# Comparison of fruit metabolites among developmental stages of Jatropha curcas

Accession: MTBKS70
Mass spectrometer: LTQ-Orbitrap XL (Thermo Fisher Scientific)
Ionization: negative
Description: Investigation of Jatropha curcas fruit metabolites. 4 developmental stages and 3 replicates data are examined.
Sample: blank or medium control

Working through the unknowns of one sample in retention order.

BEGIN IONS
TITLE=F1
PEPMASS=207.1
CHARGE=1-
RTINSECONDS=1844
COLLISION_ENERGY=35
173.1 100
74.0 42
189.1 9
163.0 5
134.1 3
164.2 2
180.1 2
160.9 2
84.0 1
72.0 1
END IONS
Tentative composition C10H11N2OS-. May be an in-source fragment.

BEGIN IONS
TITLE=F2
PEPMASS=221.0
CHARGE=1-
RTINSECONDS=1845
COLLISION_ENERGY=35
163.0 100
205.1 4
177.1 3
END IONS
Ion formula C8H5Cl2O3-; adduct and structure open. The selected precursor is its M+2 isotope peak.

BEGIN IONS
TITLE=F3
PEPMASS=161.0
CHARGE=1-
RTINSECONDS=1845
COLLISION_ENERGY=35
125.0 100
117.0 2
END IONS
Tentative composition C6H3Cl2O-. May be an in-source fragment.

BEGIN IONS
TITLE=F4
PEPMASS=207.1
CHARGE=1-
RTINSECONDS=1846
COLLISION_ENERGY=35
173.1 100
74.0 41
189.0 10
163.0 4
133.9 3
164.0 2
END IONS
Tentative composition C10H11N2OS-. May be an in-source fragment.

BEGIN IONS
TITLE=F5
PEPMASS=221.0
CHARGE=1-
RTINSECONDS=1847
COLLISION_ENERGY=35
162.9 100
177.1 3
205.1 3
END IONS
Tentative composition C8H5Cl2O3-. The selected precursor is its M+2 isotope peak.

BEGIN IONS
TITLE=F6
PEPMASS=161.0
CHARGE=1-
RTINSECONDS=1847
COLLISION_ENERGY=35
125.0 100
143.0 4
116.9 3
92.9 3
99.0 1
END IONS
Tentative composition C6H3Cl2O-. May be an in-source fragment.

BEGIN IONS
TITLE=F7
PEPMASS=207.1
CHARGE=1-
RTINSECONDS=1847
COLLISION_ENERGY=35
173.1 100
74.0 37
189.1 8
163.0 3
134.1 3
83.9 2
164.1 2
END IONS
Tentative composition C10H11N2OS-. May be an in-source fragment.

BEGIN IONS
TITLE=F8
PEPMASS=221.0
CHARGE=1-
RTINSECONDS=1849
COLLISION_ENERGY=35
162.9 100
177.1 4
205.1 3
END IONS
Ion formula C8H5Cl2O3-; adduct and structure open. The selected precursor is its M+2 isotope peak.

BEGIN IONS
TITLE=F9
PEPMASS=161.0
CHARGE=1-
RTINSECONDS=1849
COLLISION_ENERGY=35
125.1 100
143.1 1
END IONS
Ion formula C6H3Cl2O-; adduct and structure open. May be an in-source fragment.

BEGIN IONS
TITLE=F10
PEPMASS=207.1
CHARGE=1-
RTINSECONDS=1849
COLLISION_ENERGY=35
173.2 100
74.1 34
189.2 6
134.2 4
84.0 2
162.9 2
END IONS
Tentative composition C10H11N2OS-. May be an in-source fragment.

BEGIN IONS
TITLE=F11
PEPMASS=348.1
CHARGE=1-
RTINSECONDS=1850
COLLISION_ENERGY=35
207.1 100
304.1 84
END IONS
Tentative composition C16H18N3O4S-. This scan alone may not settle the call.

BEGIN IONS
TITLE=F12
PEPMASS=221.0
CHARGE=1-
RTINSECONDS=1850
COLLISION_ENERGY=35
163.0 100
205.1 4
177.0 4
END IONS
Ion formula C8H5Cl2O3-; adduct and structure open. The selected precursor is its M+2 isotope peak.

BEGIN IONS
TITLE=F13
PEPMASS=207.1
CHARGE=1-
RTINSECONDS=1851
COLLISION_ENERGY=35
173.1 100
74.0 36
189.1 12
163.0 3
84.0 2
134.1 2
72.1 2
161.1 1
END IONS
Tentative composition C10H11N2OS-. May be an in-source fragment.

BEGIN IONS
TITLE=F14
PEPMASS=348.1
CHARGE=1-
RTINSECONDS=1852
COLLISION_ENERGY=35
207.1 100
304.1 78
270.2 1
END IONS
Tentative composition C16H18N3O4S-. This scan alone may not settle the call.

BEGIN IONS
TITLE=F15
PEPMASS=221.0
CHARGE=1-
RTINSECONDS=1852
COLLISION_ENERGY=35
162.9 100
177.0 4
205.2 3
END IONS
Tentative composition C8H5Cl2O3-. The selected precursor is its M+2 isotope peak.
